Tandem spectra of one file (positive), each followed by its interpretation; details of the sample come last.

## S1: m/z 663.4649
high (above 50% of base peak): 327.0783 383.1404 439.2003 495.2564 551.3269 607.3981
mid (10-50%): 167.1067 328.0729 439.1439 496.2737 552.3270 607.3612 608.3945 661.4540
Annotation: Unassigned. RT 523 s.

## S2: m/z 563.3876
high (above 50% of base peak): 265.2512 [C18H33O+] 283.2619 [C18H35O2+]
mid (10-50%): 207.1302 247.2377 266.2528 284.2728 529.4941 547.5037 563.3868
low (below 10%): 109.1021 [C8H13+] 111.1182 [C8H15+] 121.1012 [C9H13+] 207.1020 [C12H15O3+] 298.1430
Annotation: Ion formula probably C33H55O7+. RT 462 s.

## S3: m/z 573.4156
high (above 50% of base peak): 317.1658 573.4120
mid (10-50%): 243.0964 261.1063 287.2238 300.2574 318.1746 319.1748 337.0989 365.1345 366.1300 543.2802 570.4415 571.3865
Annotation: Ion formula probably C33H58NaO6+. A better scan would help confirm this. Much of the strong signal is not assigned to this ion. RT 525 s.

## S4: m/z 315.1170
high (above 50% of base peak): 149.0602 [C9H9O2+]
mid (10-50%): 105.0379 150.0510 239.1528 239.2097 295.2212 313.3064
low (below 10%): 272.1344 312.9825 313.2221
Annotation: Tentatively 2-[2-(2-prop-2-ynoxyethoxy)ethoxy]ethyl benzoate, C#CCOCCOCCOCCOC(=O)c1ccccc1 (C16H20O5, [M+Na]+). A better scan would help confirm this. RT 528 s.
Possible structures for C16H20O5 [M+Na]+ (probability): 2-[2-(2-prop-2-ynoxyethoxy)ethoxy]ethyl benzoate, C#CCOCCOCCOCCOC(=O)c1ccccc1 0.59; something else 0.41

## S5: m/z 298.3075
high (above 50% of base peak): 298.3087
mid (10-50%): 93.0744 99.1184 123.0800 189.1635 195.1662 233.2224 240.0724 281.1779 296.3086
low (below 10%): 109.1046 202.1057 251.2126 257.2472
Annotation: Ion formula probably C19H40NO+. A better scan would help confirm this. RT 479 s.

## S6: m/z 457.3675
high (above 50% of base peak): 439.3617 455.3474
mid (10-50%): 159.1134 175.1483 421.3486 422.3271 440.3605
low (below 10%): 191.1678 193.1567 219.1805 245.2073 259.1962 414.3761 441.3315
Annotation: Composition C30H49O3+; not identified further. RT 437 s.

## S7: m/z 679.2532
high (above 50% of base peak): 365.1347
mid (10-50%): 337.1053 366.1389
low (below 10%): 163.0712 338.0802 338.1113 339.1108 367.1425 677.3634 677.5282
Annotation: Tentative formulas, best first: C40H39O10+ (77% of fragment height); C31H44NaO15+ (80% of fragment height). RT 577 s.

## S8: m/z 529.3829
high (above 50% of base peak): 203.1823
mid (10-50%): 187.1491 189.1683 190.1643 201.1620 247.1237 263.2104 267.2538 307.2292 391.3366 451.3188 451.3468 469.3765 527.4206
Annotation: Ion formula probably C33H53O5+. A better scan would help confirm this. Much of the strong signal is not assigned to this ion. RT 482 s.

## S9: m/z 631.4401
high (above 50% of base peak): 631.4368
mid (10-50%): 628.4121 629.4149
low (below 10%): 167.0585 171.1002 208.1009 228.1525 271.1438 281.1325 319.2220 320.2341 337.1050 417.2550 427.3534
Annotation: Ion formula probably C32H64NaO10+. Another ion of the same compound would help confirm this. RT 452 s.

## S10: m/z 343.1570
high (above 50% of base peak): 163.0762 [C10H11O2+]
mid (10-50%): 105.0253 137.1330 [C10H17+] 143.1020 164.0680 185.1289 265.2501
low (below 10%): 125.1269 159.1157 [C12H15+] 163.1789 268.2822 285.2342 324.3263 341.2349
Annotation: Tentatively Di(propylene glycol) dibenzoate, CC(COCC(C)OC(=O)c1ccccc1)OC(=O)c1ccccc1 (C20H22O5, [M+H]+). A better scan would help confirm this. RT 487 s.
Possible structures for C20H22O5 [M+H]+ (probability): Di(propylene glycol) dibenzoate, CC(COCC(C)OC(=O)c1ccccc1)OC(=O)c1ccccc1 0.69; 2-(2-benzoyloxypropoxy)propyl benzoate, CC(COC(=O)c1ccccc1)OCC(C)OC(=O)c1ccccc1 0.05; 3-(2-benzoyloxypropoxy)propyl benzoate, CC(COCCCOC(=O)c1ccccc1)OC(=O)c1ccccc1 0.03; something else 0.23

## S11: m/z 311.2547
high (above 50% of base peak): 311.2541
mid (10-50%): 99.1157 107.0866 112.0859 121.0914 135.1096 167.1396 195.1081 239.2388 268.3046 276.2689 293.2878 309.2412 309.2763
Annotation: Fragments with one fitting formula: 107.0866 C8H11+, 99.1157 C7H15+. RT 469 s.

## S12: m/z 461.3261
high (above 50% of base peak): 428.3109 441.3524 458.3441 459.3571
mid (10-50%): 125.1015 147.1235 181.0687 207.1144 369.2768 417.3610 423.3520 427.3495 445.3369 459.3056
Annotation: Fragments with one fitting formula: 147.1235 C5H15N4O+. RT 436 s.

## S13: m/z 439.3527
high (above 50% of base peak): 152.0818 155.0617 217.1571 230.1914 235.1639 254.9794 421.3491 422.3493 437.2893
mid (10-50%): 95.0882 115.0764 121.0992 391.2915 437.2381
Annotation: Ion formula probably C30H47O2+. A better scan would help confirm this. Much of the strong signal is not assigned to this ion. RT 472 s.

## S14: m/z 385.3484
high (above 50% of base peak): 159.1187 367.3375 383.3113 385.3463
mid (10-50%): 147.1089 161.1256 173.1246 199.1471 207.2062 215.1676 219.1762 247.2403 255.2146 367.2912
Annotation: Ion formula probably C27H45O+. A better scan would help confirm this. Much of the strong signal is not assigned to this ion. RT 477 s.

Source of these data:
Source: Homo sapiens
Instrument: maXis
Study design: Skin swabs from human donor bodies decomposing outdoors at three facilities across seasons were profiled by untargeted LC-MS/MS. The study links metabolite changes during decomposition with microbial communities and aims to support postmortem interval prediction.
Sample metadata: clinical group: deceased; treatment: decomposition of donor body outdoors; material: skin swab; method: reverse phase C18, positive ESI, maXis II; extract: 80% methanol
Dataset: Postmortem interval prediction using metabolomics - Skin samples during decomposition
